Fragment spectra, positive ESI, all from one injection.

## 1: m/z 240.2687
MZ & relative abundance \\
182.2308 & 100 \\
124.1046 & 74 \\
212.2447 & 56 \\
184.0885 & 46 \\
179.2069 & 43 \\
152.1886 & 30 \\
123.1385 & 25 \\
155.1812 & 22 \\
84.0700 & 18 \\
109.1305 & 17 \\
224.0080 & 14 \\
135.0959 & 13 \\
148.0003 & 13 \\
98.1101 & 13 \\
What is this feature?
Ion formula probably C16H34N+. A better scan would help confirm this. Much of the strong signal is not assigned to this ion. Retention 22.1 min.

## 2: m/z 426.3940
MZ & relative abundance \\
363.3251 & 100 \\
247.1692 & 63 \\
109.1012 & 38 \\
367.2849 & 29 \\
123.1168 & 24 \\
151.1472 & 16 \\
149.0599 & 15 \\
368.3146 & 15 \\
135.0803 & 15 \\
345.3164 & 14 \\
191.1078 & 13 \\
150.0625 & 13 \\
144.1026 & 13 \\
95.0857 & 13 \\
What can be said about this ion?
Ion formula probably C26H52NO3+. A better scan would help confirm this. Retention 21.4 min.
Assigned peaks: 368.3146 C22H42NO3+; 363.3251 C24H43O2+; 345.3164 C24H41O+; 151.1472 C11H19+; 144.1026 C7H14NO2+; 135.0803 C9H11O+; 123.1168 C9H15+; 109.1012 C8H13+; 95.0857 C7H11+

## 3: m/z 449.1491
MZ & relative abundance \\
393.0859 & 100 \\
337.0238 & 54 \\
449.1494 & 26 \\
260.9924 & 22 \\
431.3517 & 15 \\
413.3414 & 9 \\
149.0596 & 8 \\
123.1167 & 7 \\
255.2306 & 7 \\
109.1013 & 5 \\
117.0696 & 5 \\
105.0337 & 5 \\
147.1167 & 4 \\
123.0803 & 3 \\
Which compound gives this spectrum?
Ion formula probably C19H31O8P2+. A better scan would help confirm this. Retention 21.7 min.
Assigned peaks: 449.1494 precursor; 393.0859 C15H23O8P2+; 337.0238 C11H15O8P2+; 260.9924 C5H11O8P2+; 255.2306 C16H31O2+; 149.0596 C9H9O2+; 123.1167 C9H15+; 117.0696 C9H9+; 109.1013 C8H13+; 105.0337 C7H5O+
Possible structures for C19H30O8P2 [M+H]+ (probability): CC(C)(C)c1ccc(OP2(=O)OCC3(COP(=O)(O)OC3)CO2)c(C(C)(C)C)c1 0.28; not listed 0.72

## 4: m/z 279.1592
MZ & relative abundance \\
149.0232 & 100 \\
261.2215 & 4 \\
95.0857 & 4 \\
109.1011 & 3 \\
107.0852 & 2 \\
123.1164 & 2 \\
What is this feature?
[M+H]+ of C16H22O4; a weak lead is Dibutyl phthalate, CCCCOC(=O)c1ccccc1C(=O)OCCCC or something close to it. Likely class: Benzene and substituted derivatives. Retention 22.5 min.
Assigned peaks: 149.0232 C8H5O3+
Possible structures for C16H22O4 [M+H]+ (probability): Dibutyl phthalate, CCCCOC(=O)c1ccccc1C(=O)OCCCC 0.51; Diisobutyl phthalate, CC(C)COC(=O)c1ccccc1C(=O)OCC(C)C 0.07; MEHP, CCCCC(CC)COC(=O)c1ccccc1C(=O)O 0.05; not listed 0.37

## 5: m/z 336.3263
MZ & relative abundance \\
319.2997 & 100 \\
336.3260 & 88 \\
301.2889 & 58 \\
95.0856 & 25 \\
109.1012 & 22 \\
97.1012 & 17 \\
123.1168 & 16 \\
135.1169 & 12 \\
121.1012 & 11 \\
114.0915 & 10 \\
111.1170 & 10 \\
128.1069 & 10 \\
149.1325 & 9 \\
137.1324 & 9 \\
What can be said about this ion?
Composition C22H42NO+; not identified further. Retention 21.5 min.
Assigned peaks: 336.3260 precursor; 319.2997 C22H39O+; 301.2889 C22H37+; 149.1325 C11H17+; 137.1324 C10H17+; 135.1169 C10H15+; 128.1069 C7H14NO+; 123.1168 C9H15+; 121.1012 C9H13+; 114.0915 C6H12NO+; 111.1170 C8H15+; 109.1012 C8H13+; 97.1012 C7H13+; 95.0856 C7H11+

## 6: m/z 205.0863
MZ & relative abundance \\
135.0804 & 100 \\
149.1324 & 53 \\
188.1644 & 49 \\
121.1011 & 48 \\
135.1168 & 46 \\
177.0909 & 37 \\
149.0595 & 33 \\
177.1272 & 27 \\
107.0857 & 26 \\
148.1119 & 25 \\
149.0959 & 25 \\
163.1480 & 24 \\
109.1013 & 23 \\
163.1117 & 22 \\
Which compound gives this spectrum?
Composition C12H13O3+; not identified further. Retention 21.9 min.

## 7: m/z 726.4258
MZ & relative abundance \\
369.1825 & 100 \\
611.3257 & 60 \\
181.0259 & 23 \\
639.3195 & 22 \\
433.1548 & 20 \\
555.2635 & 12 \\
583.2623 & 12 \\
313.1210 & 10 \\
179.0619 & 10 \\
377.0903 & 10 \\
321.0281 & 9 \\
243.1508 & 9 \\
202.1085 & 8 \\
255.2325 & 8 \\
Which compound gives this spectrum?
No annotation. Retention 21.4 min.

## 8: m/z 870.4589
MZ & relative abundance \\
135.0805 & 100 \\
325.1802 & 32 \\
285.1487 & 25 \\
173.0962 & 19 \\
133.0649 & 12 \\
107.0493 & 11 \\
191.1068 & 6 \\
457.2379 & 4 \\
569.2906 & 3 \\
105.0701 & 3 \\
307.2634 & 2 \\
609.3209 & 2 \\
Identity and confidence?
Likely formula C54H60O9 ([M+NH4]+, ion C54H64NO9+). Likely class: Benzene and substituted derivatives. Retention 21.9 min.
Assigned peaks: 457.2379 C30H33O4+; 325.1802 C21H25O3+; 285.1487 C18H21O3+; 191.1068 C12H15O2+; 173.0962 C12H13O+; 135.0805 C9H11O+; 133.0649 C9H9O+; 107.0493 C7H7O+
Possible structures for C54H60O9 [M+NH4]+ (probability): CC1(C)c2ccc(cc2)OCC(O)COc2ccc(cc2)C(C)(C)c2ccc(cc2)OCC(O)COc2ccc(cc2)C(C)(C)c2ccc(cc2)OCC(O)COc2ccc1cc2 0.16; CC(C)(c1ccc(O)cc1)c1ccc(OCC(O)COc2ccc(C(C)(C)c3ccc(OCC(O)COc4ccc(C(C)(C)c5ccc(OCC6CO6)cc5)cc4)cc3)cc2)cc1 (in silico) 0.06; C=C(C)c1ccccc1OCC(O)COc1ccc(C(C)(C)c2ccc(OCC(O)COc3ccc(C(C)(C)c4ccc(OCC(O)COc5ccccc5)cc4)cc3)cc2)cc1 (in silico) 0.03; not listed 0.75

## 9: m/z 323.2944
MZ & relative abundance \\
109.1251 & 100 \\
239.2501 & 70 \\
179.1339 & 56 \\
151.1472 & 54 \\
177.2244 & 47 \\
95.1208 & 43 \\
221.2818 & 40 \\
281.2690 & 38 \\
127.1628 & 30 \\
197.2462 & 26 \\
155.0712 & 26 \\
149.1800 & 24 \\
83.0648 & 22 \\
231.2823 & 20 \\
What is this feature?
Ion formula probably C21H39O2+. A better scan would help confirm this. Much of the strong signal is not assigned to this ion. Retention 21.8 min.

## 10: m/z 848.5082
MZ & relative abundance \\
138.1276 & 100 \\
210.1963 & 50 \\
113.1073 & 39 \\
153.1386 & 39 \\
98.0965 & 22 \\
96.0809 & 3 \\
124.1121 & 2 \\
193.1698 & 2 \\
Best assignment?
By mass alone: 153.1386 C9H17N2+, 138.1276 C9H16N+, 113.1073 C6H13N2+, 98.0965 C6H12N+. Retention 21.6 min.

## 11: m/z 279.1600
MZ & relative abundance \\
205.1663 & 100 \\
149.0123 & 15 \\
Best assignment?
Composition C16H23O4+; not identified further. A better scan would help confirm this. Much of the strong signal is not assigned to this ion. Retention 21.5 min.

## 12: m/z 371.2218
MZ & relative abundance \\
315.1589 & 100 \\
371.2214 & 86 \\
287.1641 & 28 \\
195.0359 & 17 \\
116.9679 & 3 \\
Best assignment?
Ion formula probably C23H31O4+. Retention 21.5 min.
Assigned peaks: 371.2214 precursor; 315.1589 C19H23O4+; 287.1641 C18H23O3+

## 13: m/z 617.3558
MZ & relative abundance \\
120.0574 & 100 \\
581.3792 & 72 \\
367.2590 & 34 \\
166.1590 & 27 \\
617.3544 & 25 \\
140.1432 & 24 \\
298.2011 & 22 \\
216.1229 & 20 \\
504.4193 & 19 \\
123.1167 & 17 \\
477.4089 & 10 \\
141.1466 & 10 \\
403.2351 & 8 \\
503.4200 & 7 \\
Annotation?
Losses from the precursor: HCl to 581.3792. By mass alone: 166.1590 C11H20N+, 140.1432 C9H18N+, 123.1167 C9H15+. Retention 22.4 min.

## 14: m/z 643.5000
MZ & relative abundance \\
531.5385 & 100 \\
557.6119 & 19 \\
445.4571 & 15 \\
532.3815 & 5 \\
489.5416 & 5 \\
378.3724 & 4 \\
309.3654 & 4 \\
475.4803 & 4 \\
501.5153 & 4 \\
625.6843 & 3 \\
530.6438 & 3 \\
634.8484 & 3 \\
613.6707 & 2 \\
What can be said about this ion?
Reads as inorganic or metal-containing ion. A better scan would help confirm this. Retention 22.3 min.

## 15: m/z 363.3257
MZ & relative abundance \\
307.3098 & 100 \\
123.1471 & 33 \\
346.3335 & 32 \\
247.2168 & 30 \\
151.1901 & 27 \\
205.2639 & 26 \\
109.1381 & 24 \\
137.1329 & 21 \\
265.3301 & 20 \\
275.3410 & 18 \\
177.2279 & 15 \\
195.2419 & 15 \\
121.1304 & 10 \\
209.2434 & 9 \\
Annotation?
Ion formula probably C24H43O2+. A better scan would help confirm this. Much of the strong signal is not assigned to this ion. Retention 21.8 min.

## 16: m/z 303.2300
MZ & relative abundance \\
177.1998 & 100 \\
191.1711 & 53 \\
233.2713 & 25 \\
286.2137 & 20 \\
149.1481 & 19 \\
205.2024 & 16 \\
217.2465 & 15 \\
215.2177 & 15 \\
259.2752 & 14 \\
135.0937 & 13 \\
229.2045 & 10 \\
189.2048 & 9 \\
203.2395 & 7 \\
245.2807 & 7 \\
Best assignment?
Ion formula probably C20H31O2+. A better scan would help confirm this. Much of the strong signal is not assigned to this ion. Retention 22.0 min.

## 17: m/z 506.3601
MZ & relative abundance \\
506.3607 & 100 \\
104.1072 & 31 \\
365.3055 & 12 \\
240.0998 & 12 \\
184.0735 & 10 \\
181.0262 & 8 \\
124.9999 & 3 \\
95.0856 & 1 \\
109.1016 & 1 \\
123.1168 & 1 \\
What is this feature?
Likely formula C26H52NO6P ([M+H]+, ion C26H53NO6P+). Retention 22.5 min.
Assigned peaks: 506.3607 precursor; 365.3055 C23H41O3+; 240.0998 C8H19NO5P+; 184.0735 C5H15NO4P+; 181.0262 C5H10O5P+; 124.9999 C2H6O4P+; 104.1072 C5H14NO+

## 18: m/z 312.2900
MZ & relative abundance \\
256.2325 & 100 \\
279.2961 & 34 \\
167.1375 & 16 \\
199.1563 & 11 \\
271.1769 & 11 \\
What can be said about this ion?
Likely formula C19H37NO2 ([M+H]+, ion C19H38NO2+). Much of the strong signal is not assigned to this ion. Retention 22.5 min.

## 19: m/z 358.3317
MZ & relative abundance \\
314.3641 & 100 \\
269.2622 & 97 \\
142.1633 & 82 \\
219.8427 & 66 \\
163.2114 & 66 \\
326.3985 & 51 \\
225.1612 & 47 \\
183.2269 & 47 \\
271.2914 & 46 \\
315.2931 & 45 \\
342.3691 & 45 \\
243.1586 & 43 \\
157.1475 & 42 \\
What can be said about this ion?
Ion formula probably C21H44NO3+. Retention 21.9 min.

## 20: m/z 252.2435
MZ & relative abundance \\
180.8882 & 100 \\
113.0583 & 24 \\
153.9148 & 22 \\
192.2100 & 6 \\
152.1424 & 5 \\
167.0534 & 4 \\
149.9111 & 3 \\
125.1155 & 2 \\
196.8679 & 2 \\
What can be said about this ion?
Composition C15H30N3+; not identified further. A better scan would help confirm this. Much of the strong signal is not assigned to this ion. Retention 21.7 min.

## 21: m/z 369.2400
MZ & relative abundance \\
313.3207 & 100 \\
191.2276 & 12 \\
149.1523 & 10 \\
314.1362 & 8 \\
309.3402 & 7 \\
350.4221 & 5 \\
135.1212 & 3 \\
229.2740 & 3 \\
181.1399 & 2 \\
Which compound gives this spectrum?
Composition C24H33O3+; not identified further. A better scan would help confirm this. Much of the strong signal is not assigned to this ion. Retention 21.5 min.

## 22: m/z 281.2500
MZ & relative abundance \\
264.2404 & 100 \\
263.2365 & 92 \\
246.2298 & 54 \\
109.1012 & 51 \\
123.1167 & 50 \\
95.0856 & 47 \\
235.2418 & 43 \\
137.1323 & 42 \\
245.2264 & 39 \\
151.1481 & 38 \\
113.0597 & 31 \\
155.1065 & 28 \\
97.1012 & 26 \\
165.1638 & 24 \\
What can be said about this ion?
Not annotated. Retention 22.4 min.

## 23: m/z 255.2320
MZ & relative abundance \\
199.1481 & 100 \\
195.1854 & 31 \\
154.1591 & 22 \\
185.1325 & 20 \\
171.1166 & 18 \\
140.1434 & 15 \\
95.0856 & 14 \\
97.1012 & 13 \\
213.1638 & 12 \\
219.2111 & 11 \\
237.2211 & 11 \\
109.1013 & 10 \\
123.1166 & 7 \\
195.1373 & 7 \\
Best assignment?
Losses from the precursor: H2O to 237.2211, 2 H2O to 219.2111. By mass alone: 123.1166 C9H15+, 109.1013 C8H13+, 97.1012 C7H13+, 95.0856 C7H11+. Retention 22.2 min.

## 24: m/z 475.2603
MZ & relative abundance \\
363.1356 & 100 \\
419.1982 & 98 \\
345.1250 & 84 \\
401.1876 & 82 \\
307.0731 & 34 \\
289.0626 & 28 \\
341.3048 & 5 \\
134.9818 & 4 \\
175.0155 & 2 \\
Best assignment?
Tentative formulas, best first: C27H40O5P+ 0.46. Losses from the precursor: C4H8 to 419.1982. Retention 22.1 min.

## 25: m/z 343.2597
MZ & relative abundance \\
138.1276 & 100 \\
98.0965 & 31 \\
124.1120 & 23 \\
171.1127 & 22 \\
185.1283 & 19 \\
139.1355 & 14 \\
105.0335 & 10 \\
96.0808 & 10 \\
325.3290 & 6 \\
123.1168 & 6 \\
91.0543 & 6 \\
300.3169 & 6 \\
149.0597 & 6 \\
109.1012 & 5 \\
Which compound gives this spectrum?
Ion formula probably C21H36NaO2+. This ion alone may not settle the call. Retention 21.7 min.

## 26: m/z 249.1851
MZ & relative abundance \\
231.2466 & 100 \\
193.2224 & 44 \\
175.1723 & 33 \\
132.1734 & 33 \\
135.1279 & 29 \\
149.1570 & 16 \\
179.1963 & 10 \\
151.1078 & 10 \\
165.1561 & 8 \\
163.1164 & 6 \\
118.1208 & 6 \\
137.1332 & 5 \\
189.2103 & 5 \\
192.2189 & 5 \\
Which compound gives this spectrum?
Composition C16H25O2+; not identified further. A better scan would help confirm this. Much of the strong signal is not assigned to this ion. Retention 21.6 min.

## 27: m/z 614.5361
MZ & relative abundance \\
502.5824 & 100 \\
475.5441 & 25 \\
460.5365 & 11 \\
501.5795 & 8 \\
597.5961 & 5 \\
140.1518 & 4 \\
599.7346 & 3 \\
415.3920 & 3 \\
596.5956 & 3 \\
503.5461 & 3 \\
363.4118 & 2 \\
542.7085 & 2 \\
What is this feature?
Reads as inorganic or metal-containing ion. A better scan would help confirm this. Retention 21.9 min.

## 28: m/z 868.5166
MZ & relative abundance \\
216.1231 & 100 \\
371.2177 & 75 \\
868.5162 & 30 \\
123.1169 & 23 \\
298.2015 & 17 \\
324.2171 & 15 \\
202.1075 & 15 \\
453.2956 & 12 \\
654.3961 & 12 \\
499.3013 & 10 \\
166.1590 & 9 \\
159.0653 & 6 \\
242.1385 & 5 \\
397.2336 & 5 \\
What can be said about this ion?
By mass alone: 166.1590 C11H20N+, 123.1169 C9H15+. Retention 21.4 min.

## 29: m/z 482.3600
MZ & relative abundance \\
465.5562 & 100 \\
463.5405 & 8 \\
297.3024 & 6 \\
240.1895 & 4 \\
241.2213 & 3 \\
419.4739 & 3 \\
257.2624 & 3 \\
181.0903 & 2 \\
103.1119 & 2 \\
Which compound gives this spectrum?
Composition C24H53NO6P+; not identified further. A better scan would help confirm this. Retention 22.0 min.

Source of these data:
Sample origin: Homo sapiens
Mass spectrometer: LTQ Orbitrap Velos
Time: 48 h
Material: primary human airway epithelial cells
Treatment: mock infection
Method: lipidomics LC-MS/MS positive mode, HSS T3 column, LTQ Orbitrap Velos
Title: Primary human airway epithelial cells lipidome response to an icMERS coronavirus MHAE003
